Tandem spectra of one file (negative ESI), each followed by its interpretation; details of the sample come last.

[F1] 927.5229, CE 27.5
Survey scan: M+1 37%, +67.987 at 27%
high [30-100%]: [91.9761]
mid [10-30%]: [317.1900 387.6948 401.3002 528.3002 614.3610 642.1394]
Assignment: Likely the lipid PI 36:3 (C45H81O13P, [M-H+HCOONa]-). Another ion of the same compound would help confirm this. (p = 0.85). It comes off at 8.4 min.

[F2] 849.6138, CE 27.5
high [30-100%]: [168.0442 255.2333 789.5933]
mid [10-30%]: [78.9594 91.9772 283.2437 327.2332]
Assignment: Tentatively the lipid SM 42:6;O2 (C47H85N2O6P, [M+HCOO]-). This scan alone may not settle the call. (p = 0.67). It comes off at 8.4 min.
Annotated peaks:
789.5933 C46H82N2O6P- (C2H4O2 lost)
283.2437 C21H31-
255.2333 C16H31O2-
168.0442 C4H11NO4P-
78.9594 O3P-

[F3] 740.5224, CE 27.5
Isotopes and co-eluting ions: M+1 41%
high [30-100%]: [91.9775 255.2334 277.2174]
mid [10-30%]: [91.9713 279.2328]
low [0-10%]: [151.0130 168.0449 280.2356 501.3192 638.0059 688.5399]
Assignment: Likely formula C41H76NO8P ([M-H]-, ion C41H75NO8P-). Likely class: Glycerophospholipids. (p = 0.88). It comes off at 8.5 min.
Ranked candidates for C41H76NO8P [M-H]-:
CCC=CCC=CCC=CCCCCCCCC(=O)OCC(COP(=O)(O)OCCN(C)C)OC(=O)CCCCCCCCCCCCCCC, p=0.19
CCC=CCC=CCC=CCCCCCCCC(=O)OC(COC(=O)CCCCCCCCCCCCCCC)COP(=O)(O)OCCN(C)C, p=0.18
none of these, p=0.63
Annotated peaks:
279.2328 C18H31O2-
277.2174 C18H29O2-
255.2334 C16H31O2-

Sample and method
Organism: Mus musculus
Instrument: Thermo Q Exactive Orbitrap
Study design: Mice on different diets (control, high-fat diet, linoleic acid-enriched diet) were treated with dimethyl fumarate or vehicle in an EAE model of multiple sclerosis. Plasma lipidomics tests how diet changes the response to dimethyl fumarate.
This injection: treatment: dimethyl fumarate; medium: high-fat diet; material: blood plasma; chromatography: Reversed phase; Thermo Acclaim C30 (150 x 2.1mm,3um); diet: HFD
Title: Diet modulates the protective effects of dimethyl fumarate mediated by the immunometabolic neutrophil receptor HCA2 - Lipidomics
